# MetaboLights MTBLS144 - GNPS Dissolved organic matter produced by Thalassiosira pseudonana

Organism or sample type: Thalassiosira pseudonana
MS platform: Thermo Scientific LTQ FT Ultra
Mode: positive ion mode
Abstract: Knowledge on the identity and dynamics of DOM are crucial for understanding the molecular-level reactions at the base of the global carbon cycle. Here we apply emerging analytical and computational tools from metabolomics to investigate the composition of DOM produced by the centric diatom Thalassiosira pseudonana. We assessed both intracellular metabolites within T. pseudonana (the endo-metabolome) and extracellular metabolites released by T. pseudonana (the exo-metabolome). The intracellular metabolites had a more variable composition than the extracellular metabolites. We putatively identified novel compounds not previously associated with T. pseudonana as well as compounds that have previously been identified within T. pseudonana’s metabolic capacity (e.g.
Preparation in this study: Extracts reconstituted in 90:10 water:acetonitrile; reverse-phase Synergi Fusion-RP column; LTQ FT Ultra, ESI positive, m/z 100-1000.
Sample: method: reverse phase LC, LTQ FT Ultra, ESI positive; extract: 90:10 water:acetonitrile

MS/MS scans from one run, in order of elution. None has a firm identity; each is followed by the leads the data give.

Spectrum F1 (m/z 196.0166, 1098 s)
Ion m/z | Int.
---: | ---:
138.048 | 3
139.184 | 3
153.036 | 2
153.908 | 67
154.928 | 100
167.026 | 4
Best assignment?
Likely inorganic or metal-containing ion. This scan alone may not settle the call. (p = 0.78)

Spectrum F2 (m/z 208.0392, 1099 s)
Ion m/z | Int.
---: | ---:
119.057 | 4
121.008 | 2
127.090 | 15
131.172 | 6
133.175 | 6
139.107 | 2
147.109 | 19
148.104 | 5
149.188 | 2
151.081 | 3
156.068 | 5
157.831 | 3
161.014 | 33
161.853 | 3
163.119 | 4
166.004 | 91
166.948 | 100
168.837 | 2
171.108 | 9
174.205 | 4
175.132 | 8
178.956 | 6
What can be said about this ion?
Likely inorganic or metal-containing ion. This scan alone may not settle the call. (p = 0.78)

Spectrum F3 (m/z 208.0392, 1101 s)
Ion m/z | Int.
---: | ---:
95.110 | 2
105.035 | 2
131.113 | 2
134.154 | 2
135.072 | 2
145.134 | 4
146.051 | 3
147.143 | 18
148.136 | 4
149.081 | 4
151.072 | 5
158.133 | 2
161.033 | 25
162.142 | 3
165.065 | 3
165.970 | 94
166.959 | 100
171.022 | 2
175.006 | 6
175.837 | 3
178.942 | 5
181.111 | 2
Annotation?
Likely inorganic or metal-containing ion. This scan alone may not settle the call. (p = 0.78)

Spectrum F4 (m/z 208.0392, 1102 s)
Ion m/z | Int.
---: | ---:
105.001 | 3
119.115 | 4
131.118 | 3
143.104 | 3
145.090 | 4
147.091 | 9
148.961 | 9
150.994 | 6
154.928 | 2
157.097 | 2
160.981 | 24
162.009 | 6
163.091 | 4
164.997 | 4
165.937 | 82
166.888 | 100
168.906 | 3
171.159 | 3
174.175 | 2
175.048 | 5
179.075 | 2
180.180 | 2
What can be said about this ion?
Likely inorganic or metal-containing ion. This scan alone may not settle the call. (p = 0.78)

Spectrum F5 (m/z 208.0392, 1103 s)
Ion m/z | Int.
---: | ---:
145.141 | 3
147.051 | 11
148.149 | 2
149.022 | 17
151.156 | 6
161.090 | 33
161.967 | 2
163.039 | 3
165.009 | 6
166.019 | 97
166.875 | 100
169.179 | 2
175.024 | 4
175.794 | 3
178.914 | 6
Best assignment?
Likely inorganic or metal-containing ion. This scan alone may not settle the call. (p = 0.76)

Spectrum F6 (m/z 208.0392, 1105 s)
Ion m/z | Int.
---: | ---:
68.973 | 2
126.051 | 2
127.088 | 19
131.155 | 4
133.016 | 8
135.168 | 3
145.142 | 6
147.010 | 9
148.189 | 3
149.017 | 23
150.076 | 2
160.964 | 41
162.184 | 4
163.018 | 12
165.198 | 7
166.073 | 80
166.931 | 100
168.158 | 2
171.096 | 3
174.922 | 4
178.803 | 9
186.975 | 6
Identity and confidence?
Likely inorganic or metal-containing ion. This scan alone may not settle the call. (p = 0.78)

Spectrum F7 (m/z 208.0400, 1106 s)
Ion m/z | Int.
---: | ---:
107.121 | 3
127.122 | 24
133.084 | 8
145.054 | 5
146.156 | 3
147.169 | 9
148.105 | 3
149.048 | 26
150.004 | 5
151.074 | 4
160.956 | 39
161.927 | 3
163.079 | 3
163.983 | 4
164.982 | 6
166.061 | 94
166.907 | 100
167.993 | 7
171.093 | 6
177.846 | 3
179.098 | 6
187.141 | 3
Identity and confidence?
Likely inorganic or metal-containing ion. This scan alone may not settle the call. (p = 0.74)

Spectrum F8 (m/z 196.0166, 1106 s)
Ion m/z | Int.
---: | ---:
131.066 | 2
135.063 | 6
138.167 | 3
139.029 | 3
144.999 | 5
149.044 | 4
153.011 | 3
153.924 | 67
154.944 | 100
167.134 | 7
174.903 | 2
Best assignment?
Likely inorganic or metal-containing ion. (p = 0.80)

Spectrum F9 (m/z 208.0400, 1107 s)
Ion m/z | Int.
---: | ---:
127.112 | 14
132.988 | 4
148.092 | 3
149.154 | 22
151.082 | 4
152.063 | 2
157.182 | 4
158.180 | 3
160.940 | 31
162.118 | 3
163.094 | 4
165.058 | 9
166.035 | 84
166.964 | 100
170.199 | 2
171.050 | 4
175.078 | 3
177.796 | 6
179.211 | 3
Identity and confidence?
Likely inorganic or metal-containing ion. This scan alone may not settle the call. (p = 0.78)

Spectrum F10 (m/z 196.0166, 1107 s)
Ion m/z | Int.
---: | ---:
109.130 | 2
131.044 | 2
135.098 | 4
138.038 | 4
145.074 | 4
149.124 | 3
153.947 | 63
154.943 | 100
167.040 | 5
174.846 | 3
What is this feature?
Likely inorganic or metal-containing ion. This scan alone may not settle the call. (p = 0.78)

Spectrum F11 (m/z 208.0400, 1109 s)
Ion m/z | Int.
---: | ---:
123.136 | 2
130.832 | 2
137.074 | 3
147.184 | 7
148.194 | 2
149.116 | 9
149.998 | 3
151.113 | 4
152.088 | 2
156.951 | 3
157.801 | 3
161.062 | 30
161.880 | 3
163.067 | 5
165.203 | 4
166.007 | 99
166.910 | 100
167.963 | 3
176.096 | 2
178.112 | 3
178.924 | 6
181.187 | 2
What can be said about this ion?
Likely inorganic or metal-containing ion. This scan alone may not settle the call. (p = 0.76)

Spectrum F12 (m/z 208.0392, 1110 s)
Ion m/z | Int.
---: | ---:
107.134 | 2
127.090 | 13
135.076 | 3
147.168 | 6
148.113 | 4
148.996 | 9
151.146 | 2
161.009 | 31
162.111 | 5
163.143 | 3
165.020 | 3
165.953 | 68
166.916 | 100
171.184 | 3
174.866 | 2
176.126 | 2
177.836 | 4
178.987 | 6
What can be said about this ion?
Likely inorganic or metal-containing ion. This scan alone may not settle the call. (p = 0.72)

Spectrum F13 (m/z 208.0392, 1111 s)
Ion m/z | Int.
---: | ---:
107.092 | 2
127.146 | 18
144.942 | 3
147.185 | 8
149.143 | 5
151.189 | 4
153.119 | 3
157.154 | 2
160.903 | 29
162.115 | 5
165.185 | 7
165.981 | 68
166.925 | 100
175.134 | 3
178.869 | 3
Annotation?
Likely inorganic or metal-containing ion. This scan alone may not settle the call. (p = 0.75)

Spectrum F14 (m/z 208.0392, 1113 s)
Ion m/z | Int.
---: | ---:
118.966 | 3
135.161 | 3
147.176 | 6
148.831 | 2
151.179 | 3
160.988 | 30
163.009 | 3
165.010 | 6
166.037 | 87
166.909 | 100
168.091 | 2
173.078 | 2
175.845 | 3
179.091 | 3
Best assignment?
Likely inorganic or metal-containing ion. (p = 0.80)

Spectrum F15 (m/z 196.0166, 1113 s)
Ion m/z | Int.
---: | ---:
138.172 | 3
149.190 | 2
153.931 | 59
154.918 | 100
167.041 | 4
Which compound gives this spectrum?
Likely inorganic or metal-containing ion. This scan alone may not settle the call. (p = 0.78)

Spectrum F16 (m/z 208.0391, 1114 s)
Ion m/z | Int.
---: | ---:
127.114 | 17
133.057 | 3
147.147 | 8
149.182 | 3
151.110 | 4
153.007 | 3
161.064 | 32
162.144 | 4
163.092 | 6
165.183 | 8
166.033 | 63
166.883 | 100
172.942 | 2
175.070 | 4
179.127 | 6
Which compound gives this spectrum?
Likely inorganic or metal-containing ion. This scan alone may not settle the call. (p = 0.78)

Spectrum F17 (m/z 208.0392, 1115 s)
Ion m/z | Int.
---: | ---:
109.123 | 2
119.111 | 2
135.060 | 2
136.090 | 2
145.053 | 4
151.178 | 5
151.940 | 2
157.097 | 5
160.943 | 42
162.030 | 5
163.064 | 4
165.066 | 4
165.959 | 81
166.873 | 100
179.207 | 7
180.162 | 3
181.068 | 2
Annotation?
Likely inorganic or metal-containing ion. This scan alone may not settle the call. (p = 0.66)

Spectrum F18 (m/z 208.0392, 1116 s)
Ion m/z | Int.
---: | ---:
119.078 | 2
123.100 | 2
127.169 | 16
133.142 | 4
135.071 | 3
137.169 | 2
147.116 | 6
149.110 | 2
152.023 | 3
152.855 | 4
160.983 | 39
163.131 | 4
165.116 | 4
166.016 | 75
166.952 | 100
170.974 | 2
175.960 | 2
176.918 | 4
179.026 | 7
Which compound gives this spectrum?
Likely inorganic or metal-containing ion. This scan alone may not settle the call. (p = 0.78)

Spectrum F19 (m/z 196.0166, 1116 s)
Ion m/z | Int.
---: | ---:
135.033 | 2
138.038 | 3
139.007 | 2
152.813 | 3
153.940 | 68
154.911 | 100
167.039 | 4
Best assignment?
Likely inorganic or metal-containing ion. (p = 0.80)

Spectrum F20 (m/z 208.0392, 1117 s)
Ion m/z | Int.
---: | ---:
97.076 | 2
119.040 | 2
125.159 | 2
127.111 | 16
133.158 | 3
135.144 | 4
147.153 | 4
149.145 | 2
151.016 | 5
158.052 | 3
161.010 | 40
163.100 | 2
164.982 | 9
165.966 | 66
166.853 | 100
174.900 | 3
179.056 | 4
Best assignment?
Likely inorganic or metal-containing ion. This scan alone may not settle the call. (p = 0.72)

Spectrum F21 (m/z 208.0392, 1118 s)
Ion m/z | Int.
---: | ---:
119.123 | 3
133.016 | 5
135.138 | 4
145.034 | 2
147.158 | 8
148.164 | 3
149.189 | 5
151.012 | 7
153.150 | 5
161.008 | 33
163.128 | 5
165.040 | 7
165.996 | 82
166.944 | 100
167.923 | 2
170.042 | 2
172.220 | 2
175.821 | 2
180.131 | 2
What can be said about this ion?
Likely inorganic or metal-containing ion. This scan alone may not settle the call. (p = 0.78)

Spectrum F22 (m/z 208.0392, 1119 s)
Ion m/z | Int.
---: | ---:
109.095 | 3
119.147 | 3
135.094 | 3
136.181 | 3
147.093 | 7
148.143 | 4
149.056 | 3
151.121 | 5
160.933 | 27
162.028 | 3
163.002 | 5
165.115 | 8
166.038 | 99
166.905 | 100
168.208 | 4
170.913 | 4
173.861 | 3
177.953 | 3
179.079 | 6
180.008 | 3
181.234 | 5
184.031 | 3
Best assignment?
Likely inorganic or metal-containing ion. This scan alone may not settle the call. (p = 0.78)
